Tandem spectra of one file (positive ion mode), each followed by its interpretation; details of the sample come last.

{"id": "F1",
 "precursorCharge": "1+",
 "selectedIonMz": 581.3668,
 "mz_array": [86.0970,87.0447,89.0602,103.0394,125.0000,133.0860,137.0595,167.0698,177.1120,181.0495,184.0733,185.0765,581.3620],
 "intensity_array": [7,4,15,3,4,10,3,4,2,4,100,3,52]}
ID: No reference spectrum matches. No formula scored well. By mass alone: 89.0602 C4H9O2+, 86.0970 C5H12N+. Observed at 3.5 min.

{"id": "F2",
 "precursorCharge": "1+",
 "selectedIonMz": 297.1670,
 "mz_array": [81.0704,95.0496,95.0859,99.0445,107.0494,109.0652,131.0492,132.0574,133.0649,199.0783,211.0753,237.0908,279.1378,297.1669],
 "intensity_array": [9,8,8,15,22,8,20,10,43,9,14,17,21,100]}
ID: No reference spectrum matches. No formula scored well. By mass alone: 99.0445 C5H7O2+, 95.0859 C7H11+, 95.0496 C6H7O+, 81.0704 C6H9+. Observed at 2.3 min.

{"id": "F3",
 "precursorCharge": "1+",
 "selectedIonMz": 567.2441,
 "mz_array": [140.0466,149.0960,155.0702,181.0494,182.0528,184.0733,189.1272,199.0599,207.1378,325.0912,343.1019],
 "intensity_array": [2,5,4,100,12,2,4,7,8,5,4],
 "assignment": ["","C10H13O+","C8H11O3+","C9H9O4+","","","","C9H11O5+","C13H19O2+","C15H17O8+",""]}
ID: Tentative composition C28H39O12+. Confidence 0.83. Observed at 2.9 min.

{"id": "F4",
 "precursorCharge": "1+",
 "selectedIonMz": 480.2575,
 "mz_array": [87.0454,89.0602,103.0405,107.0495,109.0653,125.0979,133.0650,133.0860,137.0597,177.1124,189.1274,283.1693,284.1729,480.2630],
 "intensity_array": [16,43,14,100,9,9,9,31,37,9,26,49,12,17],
 "assignment": ["","C4H9O2+","","C7H7O+","C7H9O+","","C9H9O+","","C8H9O2+","C8H17O4+","C13H17O+","C19H23O2+","","precursor"]}
ID: Likely OCC1OC(OC(CCCCc2ccc(O)cc2)CCc2ccc(O)cc2)C(O)C(O)C1O or a close isomer (C25H34O8, [M+NH4]+). Class: Diarylheptanoids. Confidence 0.75. Observed at 3.4 min.
Chance of each structure for C25H34O8 [M+NH4]+: 0.75 OCC1OC(OC(CCCCc2ccc(O)cc2)CCc2ccc(O)cc2)C(O)C(O)C1O; 0.07 OCC1OC(Oc2ccc(CCCCC(O)CCc3ccc(O)cc3)cc2)C(O)C(O)C1O; 0.18 other

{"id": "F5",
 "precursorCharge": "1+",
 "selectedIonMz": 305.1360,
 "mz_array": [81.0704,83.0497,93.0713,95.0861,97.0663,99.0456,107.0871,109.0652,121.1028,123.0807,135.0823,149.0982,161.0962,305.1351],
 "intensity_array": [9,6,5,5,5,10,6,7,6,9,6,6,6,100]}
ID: Ion formula C15H22NaO5+; adduct and structure open. Another ion of the same compound would help confirm this. Observed at 3.1 min.

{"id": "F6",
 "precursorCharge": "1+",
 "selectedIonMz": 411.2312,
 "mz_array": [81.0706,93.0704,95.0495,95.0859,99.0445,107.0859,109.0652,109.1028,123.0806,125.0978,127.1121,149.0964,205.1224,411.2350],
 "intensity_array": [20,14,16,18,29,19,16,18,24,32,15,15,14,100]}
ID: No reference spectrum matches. No formula scored well. By mass alone: 149.0964 C10H13O+, 127.1121 C8H15O+, 109.0652 C7H9O+, 107.0859 C8H11+, 99.0445 C5H7O2+, 95.0859 C7H11+, 95.0495 C6H7O+, 93.0704 C7H9+, 81.0706 C6H9+. Observed at 4.1 min.

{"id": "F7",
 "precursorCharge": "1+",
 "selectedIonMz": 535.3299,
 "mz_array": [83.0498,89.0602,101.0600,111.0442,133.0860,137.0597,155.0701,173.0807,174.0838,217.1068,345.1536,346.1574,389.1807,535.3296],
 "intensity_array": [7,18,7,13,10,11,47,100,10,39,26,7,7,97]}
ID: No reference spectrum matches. No formula scored well. By mass alone: 111.0442 C6H7O2+, 101.0600 C5H9O2+, 89.0602 C4H9O2+, 83.0498 C5H7O+. Observed at 3.7 min.

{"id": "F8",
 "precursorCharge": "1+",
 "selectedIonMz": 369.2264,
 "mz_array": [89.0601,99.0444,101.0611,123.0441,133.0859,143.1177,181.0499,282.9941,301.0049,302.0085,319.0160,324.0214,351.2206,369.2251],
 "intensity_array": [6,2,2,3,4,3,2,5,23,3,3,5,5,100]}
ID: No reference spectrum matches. No formula scored well. By mass alone: 123.0441 C7H7O2+, 99.0444 C5H7O2+, 89.0601 C4H9O2+. Observed at 2.3 min.

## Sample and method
Species: Homo sapiens
Instrument: Q Exactive
Preparation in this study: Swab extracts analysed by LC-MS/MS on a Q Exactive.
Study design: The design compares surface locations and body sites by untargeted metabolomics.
Area: right
Material: skin swab
Dataset: MS Human habitat Group 3
Accession: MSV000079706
